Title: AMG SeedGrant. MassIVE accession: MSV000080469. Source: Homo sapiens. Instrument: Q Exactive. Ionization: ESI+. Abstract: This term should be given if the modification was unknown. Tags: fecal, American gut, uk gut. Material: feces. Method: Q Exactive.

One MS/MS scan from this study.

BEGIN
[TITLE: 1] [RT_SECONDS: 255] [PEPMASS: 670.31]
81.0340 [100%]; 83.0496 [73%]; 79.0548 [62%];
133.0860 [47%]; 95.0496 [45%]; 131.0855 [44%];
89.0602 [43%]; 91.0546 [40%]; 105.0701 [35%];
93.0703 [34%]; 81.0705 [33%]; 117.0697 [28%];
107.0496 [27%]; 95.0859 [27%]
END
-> Small ions: 131.0855 C10H11+, 117.0697 C9H9+, 107.0496 C7H7O+, 105.0701 C8H9+, 95.0859 C7H11+, 95.0496 C6H7O+, 93.0703 C7H9+, 91.0546 C7H7+, 89.0602 C4H9O2+, 83.0496 C5H7O+, 81.0705 C6H9+, 81.0340 C5H5O+, 79.0548 C6H7+. Commonly read as 91.0546 (benzyl or tropylium), 89.0602 (polyethylene glycol unit), though other structures fit.
